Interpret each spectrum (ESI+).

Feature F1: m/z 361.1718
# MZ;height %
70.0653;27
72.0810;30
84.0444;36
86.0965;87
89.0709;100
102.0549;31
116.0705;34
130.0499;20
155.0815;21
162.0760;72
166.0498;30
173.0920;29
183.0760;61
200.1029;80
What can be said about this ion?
Likely formula C14H24N4O7 ([M+H]+, ion C14H25N4O7+). This scan alone may not settle the call. Eluted at 0.4 min.
Peaks: 70.0653: C4H8N+ | 72.0810: C4H10N+ | 84.0444: C4H6NO+ | 86.0965: C5H12N+ | 89.0709: C3H9N2O+ | 102.0549: C4H8NO2+ | 116.0705: C5H10NO2+ | 130.0499: C5H8NO3+ | 155.0815: C7H11N2O2+ | 162.0760: C6H12NO4+ | 166.0498: C8H8NO3+ | 173.0920: C7H13N2O3+ | 183.0760: C8H11N2O3+ | 200.1029: C8H14N3O3+
Candidates for C14H24N4O7 [M+H]+, with the chance of each: 7% Glu-Val-Asn, CC(C)C(NC(=O)C(N)CCC(=O)O)C(=O)NC(CC(N)=O)C(=O)O | 3% Glu-Asn-Val, CC(C)C(NC(=O)C(CC(N)=O)NC(=O)C(N)CCC(=O)O)C(=O)O | 90% something else

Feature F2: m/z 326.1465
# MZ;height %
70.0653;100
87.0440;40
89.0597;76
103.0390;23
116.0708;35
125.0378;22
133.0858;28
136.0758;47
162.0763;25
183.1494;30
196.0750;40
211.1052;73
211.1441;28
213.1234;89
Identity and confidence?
Likely formula C13H25N3O4 ([M+K]+, ion C13H25KN3O4+). Likely class: Polypeptides. Another ion of the same compound would help confirm this. Eluted at 0.5 min.
Peaks: 70.0653: C4H8N+ | 87.0440: C4H7O2+ | 89.0597: C4H9O2+ | 103.0390: C4H7O3+ | 116.0708: C5H10NO2+ | 133.0858: C6H13O3+ | 136.0758: C8H10NO+ | 162.0763: C6H12NO4+ | 183.1494: C10H19N2O+ | 211.1441: C11H19N2O2+ | 213.1234: C10H17N2O3+

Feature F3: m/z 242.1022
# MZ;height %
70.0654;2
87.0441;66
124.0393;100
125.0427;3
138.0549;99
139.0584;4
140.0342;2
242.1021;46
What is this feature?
The ion is C11H16NO5+. This scan alone may not settle the call. Eluted at 0.4 min.
Peaks: 87.0441: C4H7O2+ | 124.0393: C6H6NO2+ | 138.0549: C7H8NO2+ | 242.1021: C11H16NO5+ (precursor)
Candidates for C11H15NO5 [M+H]+, with the chance of each: 11% COC1=C(OC)C(=O)C(N(C)C)=C(CO)C1=O | 89% something else

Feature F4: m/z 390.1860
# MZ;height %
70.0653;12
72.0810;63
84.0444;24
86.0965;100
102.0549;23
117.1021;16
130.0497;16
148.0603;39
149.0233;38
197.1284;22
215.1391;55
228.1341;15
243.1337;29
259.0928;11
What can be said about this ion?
[M+H]+ of C16H27N3O8; a weak lead is Leu-Glu-Glu, CC(C)CC(N)C(=O)NC(CCC(=O)O)C(=O)NC(CCC(=O)O)C(=O)O or something close to it. Likely class: Polypeptides. Eluted at 0.5 min.
Peaks: 70.0653: C4H8N+ | 72.0810: C4H10N+ | 84.0444: C4H6NO+ | 86.0965: C5H12N+ | 102.0549: C4H8NO2+ | 117.1021: C5H13N2O+ | 130.0497: C5H8NO3+ | 148.0603: C5H10NO4+ | 149.0233: C8H5O3+ | 197.1284: C10H17N2O2+ | 215.1391: C10H19N2O3+ | 228.1341: C10H18N3O3+ | 243.1337: C11H19N2O4+ | 259.0928: C10H15N2O6+
Candidates for C16H27N3O8 [M+H]+, with the chance of each: 40% Leu-Glu-Glu, CC(C)CC(N)C(=O)NC(CCC(=O)O)C(=O)NC(CCC(=O)O)C(=O)O | 6% Ile-Glu-Glu, CCC(C)C(N)C(=O)NC(CCC(=O)O)C(=O)NC(CCC(=O)O)C(=O)O | 54% something else

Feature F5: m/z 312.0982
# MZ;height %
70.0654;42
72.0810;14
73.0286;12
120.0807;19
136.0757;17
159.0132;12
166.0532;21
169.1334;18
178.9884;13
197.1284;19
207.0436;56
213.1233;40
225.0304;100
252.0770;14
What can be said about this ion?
Mass differences fit C2H4O2 to 252.0770. By mass alone: 136.0757 C8H10NO+, 120.0807 C8H10N+, 73.0286 C3H5O2+, 72.0810 C4H10N+, 70.0654 C4H8N+. Eluted at 0.4 min.

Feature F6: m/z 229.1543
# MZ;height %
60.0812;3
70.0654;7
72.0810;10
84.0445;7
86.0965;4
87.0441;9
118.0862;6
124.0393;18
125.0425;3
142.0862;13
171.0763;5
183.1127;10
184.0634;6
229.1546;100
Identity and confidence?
Likely formula C11H20N2O3 ([M+H]+, ion C11H21N2O3+). Eluted at 0.4 min.
Peaks: 60.0812: C3H10N+ | 70.0654: C4H8N+ | 72.0810: C4H10N+ | 84.0445: C4H6NO+ | 86.0965: C5H12N+ | 87.0441: C4H7O2+ | 118.0862: C5H12NO2+ | 124.0393: C6H6NO2+ | 142.0862: C7H12NO2+ (loss of C4H9NO) | 171.0763: C7H11N2O3+ (loss of C4H10) | 183.1127: C9H15N2O2+ (loss of C2H6O) | 229.1546: C11H21N2O3+ (precursor)

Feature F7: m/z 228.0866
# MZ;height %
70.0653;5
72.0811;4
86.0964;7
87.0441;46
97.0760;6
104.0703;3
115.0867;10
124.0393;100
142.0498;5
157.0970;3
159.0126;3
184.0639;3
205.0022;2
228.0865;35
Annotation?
Tentative composition C10H14NO5+. Another ion of the same compound would help confirm this. Eluted at 0.4 min.
Peaks: 70.0653: C4H8N+ | 72.0811: C4H10N+ | 87.0441: C4H7O2+ | 124.0393: C6H6NO2+ | 142.0498: C6H8NO3+ (loss of C4H6O2) | 228.0865: C10H14NO5+ (precursor)

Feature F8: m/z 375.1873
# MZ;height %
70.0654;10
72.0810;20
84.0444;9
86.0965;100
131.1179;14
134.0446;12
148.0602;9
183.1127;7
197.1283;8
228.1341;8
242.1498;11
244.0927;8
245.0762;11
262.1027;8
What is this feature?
[M+H]+ of C15H26N4O7; a weak lead is Leu-Asp-Gln, CC(C)CC(N)C(=O)NC(CC(=O)O)C(=O)NC(CCC(N)=O)C(=O)O or something close to it. Eluted at 0.4 min.
Peaks: 70.0654: C4H8N+ | 72.0810: C4H10N+ | 84.0444: C4H6NO+ | 86.0965: C5H12N+ | 131.1179: C6H15N2O+ | 134.0446: C4H8NO4+ | 148.0602: C5H10NO4+ | 183.1127: C9H15N2O2+ | 197.1283: C10H17N2O2+ | 228.1341: C10H18N3O3+ | 242.1498: C11H20N3O3+ | 244.0927: C9H14N3O5+ | 245.0762: C9H13N2O6+ | 262.1027: C9H16N3O6+

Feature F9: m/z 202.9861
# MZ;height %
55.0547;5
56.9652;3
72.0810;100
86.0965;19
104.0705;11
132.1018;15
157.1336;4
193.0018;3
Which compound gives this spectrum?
Unassigned. Eluted at 0.5 min.

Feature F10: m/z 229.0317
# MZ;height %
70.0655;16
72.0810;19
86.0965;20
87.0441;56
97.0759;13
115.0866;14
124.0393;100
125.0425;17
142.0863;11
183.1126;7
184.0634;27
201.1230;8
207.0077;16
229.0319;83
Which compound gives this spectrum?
By mass alone: 124.0393 C6H6NO2+, 87.0441 C4H7O2+. Eluted at 0.5 min.

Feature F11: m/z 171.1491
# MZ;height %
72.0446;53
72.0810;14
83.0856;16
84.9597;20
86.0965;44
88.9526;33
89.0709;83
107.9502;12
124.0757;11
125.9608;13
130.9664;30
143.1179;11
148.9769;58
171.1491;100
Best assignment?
Likely formula C9H18N2O ([M+H]+, ion C9H19N2O+). This scan alone may not settle the call. Eluted at 0.6 min.
Peaks: 72.0446: C3H6NO+ (loss of C6H13N) | 72.0810: C4H10N+ (loss of C5H9NO) | 83.0856: C6H11+ (loss of C3H8N2O) | 86.0965: C5H12N+ (loss of C4H7NO) | 89.0709: C3H9N2O+ (loss of C6H10) | 143.1179: C7H15N2O+ (loss of C2H4) | 171.1491: C9H19N2O+ (precursor)
Candidates for C9H18N2O [M+H]+, with the chance of each: 10% 3-Cyclohexyl-1,1-dimethylurea, CN(C)C(=O)NC1CCCCC1 | 3% 1-Cyclohexyl-3-ethylurea, CCNC(=O)NC1CCCCC1 | 87% something else

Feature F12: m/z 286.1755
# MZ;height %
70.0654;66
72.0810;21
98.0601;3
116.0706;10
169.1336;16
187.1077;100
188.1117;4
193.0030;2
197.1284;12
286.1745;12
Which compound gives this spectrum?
[M+H]+ of C13H23N3O4; a weak lead is Val-Pro-Ala, CC(NC(=O)C1CCCN1C(=O)C(N)C(C)C)C(=O)O or something close to it. Eluted at 0.4 min.
Peaks: 70.0654: C4H8N+ | 72.0810: C4H10N+ | 116.0706: C5H10NO2+ | 169.1336: C9H17N2O+ | 187.1077: C8H15N2O3+ (loss of C5H9NO) | 197.1284: C10H17N2O2+ (loss of C3H7NO2) | 286.1745: C13H24N3O4+ (precursor)

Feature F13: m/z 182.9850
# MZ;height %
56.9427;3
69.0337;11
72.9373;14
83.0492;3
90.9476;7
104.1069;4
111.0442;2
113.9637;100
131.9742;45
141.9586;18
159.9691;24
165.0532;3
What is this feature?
Likely inorganic or metal-containing ion. Eluted at 0.5 min.

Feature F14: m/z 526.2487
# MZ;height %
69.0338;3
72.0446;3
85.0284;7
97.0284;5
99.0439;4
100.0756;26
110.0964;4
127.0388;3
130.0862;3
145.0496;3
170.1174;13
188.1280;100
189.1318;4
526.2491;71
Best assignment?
Tentative composition C22H40NO13+. Eluted at 0.4 min.
Peaks: 85.0284: C4H5O2+ | 97.0284: C5H5O2+ | 99.0439: C5H7O2+ | 100.0756: C5H10NO+ | 170.1174: C9H16NO2+ | 188.1280: C9H18NO3+ | 526.2491: C22H40NO13+ (precursor)

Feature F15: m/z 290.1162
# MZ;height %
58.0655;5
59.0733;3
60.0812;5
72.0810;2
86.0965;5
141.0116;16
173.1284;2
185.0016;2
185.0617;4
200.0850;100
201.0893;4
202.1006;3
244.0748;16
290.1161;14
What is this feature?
Mass differences fit C2H6O to 244.0748. Formula candidates: C11H20N3O4S+ (97% of fragment height). Top candidate: [M+H]+ of C11H19N3O4S. Assuming C11H20N3O4S+: fragments: 244.0748 C9H14N3O3S+, 200.0850 C8H14N3OS+, 141.0116 C5H5N2OS+, 86.0965 C5H12N+, 60.0812 C3H10N+, 58.0655 C3H8N+. Eluted at 0.4 min.

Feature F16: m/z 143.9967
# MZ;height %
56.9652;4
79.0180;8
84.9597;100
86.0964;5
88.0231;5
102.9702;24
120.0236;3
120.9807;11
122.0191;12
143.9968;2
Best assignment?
Likely inorganic or metal-containing ion. Eluted at 0.6 min.

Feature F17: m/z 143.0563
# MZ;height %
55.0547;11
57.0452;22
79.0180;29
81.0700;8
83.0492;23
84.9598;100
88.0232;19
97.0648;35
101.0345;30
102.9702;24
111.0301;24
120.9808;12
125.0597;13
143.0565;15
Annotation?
Mass differences fit CH4O to 111.0301. By mass alone: 101.0345 C3H5N2O2+, 97.0648 C6H9O+, 83.0492 C5H7O+, 57.0452 C2H5N2+. Eluted at 0.5 min.

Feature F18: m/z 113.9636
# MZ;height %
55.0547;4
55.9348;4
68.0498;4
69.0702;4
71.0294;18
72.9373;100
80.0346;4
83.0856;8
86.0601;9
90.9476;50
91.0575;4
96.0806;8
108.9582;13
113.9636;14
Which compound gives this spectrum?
Probably not a sample metabolite as such: iron adduct ion, FeC2H4NO+. Eluted at 0.5 min.

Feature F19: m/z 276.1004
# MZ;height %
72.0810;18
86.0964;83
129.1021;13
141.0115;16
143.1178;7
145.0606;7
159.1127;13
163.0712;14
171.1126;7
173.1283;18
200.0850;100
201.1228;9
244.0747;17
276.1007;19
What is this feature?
Mass differences fit CH4O to 244.0747. Formula candidates: C10H18N3O4S+ (94% of fragment height). Top candidate: [M+H]+ of C10H17N3O4S. Assuming C10H18N3O4S+: fragment formulas: 244.0747 C9H14N3O3S+, 201.1228 C9H17N2O3+, 200.0850 C8H14N3OS+, 173.1283 C8H17N2O2+, 171.1126 C8H15N2O2+, 163.0712 C5H11N2O4+, 159.1127 C7H15N2O2+, 145.0606 C5H9N2O3+, 143.1178 C7H15N2O+, 141.0115 C5H5N2OS+, 129.1021 C6H13N2O+, 86.0964 C5H12N+, 72.0810 C4H10N+. Eluted at 0.4 min.

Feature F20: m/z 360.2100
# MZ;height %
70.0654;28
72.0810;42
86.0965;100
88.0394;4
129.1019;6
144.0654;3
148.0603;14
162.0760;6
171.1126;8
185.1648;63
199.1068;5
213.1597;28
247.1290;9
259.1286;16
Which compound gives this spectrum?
Likely formula C16H29N3O6 ([M+H]+, ion C16H30N3O6+). This scan alone may not settle the call. Eluted at 0.6 min.
Peaks: 70.0654: C4H8N+ | 72.0810: C4H10N+ | 86.0965: C5H12N+ | 129.1019: C6H13N2O+ | 148.0603: C5H10NO4+ | 162.0760: C6H12NO4+ | 171.1126: C8H15N2O2+ | 185.1648: C10H21N2O+ | 199.1068: C9H15N2O3+ | 213.1597: C11H21N2O2+ | 247.1290: C10H19N2O5+ | 259.1286: C11H19N2O5+
Candidates for C16H29N3O6 [M+H]+, with the chance of each: 4% Val-Ile-Glu, CCC(C)C(NC(=O)C(N)C(C)C)C(=O)NC(CCC(=O)O)C(=O)O | 3% Leu-Val-Glu, CC(C)CC(N)C(=O)NC(C(=O)NC(CCC(=O)O)C(=O)O)C(C)C | 3% Ile-Val-Glu, CCC(C)C(N)C(=O)NC(C(=O)NC(CCC(=O)O)C(=O)O)C(C)C | 90% something else

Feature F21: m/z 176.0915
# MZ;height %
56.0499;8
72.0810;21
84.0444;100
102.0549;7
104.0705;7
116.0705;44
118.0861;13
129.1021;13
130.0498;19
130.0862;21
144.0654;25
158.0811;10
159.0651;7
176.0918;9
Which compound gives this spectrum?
Tentatively dimethyl 2-aminopentanedioate, COC(=O)CCC(N)C(=O)OC (C7H13NO4, [M+H]+). Eluted at 0.4 min.
Peaks: 56.0499: C3H6N+ | 72.0810: C4H10N+ | 84.0444: C4H6NO+ (loss of C3H8O3) | 102.0549: C4H8NO2+ (loss of C3H6O2) | 104.0705: C4H10NO2+ (loss of C3H4O2) | 116.0705: C5H10NO2+ (loss of C2H4O2) | 118.0861: C5H12NO2+ (loss of C2H2O2) | 130.0498: C5H8NO3+ (loss of C2H6O) | 130.0862: C6H12NO2+ (loss of CH2O2) | 144.0654: C6H10NO3+ (loss of CH4O) | 158.0811: C7H12NO3+ (loss of H2O) | 159.0651: C7H11O4+ (loss of NH3) | 176.0918: C7H14NO4+ (precursor)
Candidates for C7H13NO4 [M+H]+, with the chance of each: 65% dimethyl 2-aminopentanedioate, COC(=O)CCC(N)C(=O)OC | 35% something else

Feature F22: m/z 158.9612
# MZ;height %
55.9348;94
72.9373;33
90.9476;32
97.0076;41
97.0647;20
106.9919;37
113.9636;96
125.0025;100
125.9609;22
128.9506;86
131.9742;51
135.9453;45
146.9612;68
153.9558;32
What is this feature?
Likely inorganic or metal-containing ion. Eluted at 0.6 min.

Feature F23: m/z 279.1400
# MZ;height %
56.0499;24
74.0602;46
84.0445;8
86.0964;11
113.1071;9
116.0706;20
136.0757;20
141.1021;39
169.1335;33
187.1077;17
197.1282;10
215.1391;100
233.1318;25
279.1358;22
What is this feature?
By mass alone: 74.0602 C3H8NO+, 56.0499 C3H6N+. Eluted at 0.6 min.

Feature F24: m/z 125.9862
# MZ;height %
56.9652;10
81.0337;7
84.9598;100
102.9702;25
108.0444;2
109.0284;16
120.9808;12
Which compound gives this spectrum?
Probably not a sample metabolite as such: calcium adduct ion, CaC3H4NO2+. Eluted at 0.4 min.

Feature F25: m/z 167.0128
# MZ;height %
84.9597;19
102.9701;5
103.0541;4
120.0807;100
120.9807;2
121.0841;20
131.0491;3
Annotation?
Probably not a sample metabolite as such: calcium adduct ion, CaC5H7N2O2+. This scan alone may not settle the call. Eluted at 0.5 min.

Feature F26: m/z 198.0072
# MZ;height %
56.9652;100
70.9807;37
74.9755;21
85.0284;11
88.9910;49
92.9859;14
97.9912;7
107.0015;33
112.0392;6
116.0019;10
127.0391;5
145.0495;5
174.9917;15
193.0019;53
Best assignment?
Probably not a sample metabolite as such: calcium adduct ion, CaC6H8NO4+. Eluted at 0.5 min.

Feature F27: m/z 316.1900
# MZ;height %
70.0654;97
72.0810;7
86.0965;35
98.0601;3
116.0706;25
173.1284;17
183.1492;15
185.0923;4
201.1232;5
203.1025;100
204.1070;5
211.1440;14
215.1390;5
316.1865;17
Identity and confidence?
By mass alone: 116.0706 C5H10NO2+, 86.0965 C5H12N+, 72.0810 C4H10N+, 70.0654 C4H8N+. Eluted at 0.6 min.

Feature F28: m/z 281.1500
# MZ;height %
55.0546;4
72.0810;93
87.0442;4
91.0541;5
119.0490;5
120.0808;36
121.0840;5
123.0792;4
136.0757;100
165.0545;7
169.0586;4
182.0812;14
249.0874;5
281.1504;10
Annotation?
[M+H]+ of C14H20N2O4; probably Val-Tyr, CC(C)C(N)C(=O)NC(Cc1ccc(O)cc1)C(=O)O or a near isomer. Likely class: Carboxylic acids and derivatives. Eluted at 0.6 min.
Peaks: 55.0546: C4H7+ | 72.0810: C4H10N+ | 91.0541: C7H7+ | 119.0490: C8H7O+ | 120.0808: C8H10N+ | 136.0757: C8H10NO+ | 165.0545: C9H9O3+ | 182.0812: C9H12NO3+ (loss of C5H9NO) | 281.1504: C14H21N2O4+ (precursor)
Candidates for C14H20N2O4 [M+H]+, with the chance of each: 85% Val-Tyr, CC(C)C(N)C(=O)NC(Cc1ccc(O)cc1)C(=O)O | 15% something else

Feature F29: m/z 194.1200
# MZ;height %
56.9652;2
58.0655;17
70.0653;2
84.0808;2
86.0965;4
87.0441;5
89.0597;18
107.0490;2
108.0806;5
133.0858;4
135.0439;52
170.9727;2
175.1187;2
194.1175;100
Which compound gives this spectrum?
Likely formula C11H15NO2 ([M+H]+, ion C11H16NO2+). Eluted at 0.5 min.
Peaks: 58.0655: C3H8N+ | 86.0965: C5H12N+ | 87.0441: C4H7O2+ | 107.0490: C7H7O+ (loss of C4H9NO) | 108.0806: C7H10N+ (loss of C4H6O2) | 135.0439: C8H7O2+ (loss of C3H9N) | 194.1175: C11H16NO2+ (precursor)
Candidates for C11H15NO2 [M+H]+, with the chance of each: 20% Butyl 4-aminobenzoate, CCCCOC(=O)c1ccc(N)cc1 | 4% pentyl pyridine-4-carboxylate, CCCCCOC(=O)c1ccncc1 | 76% something else

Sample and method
Source given for the study: environmental samples
Instrument: Q Exactive
Preparation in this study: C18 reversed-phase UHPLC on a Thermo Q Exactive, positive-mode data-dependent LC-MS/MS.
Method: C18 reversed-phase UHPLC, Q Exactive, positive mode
Project: EMP 500 Metabolomics
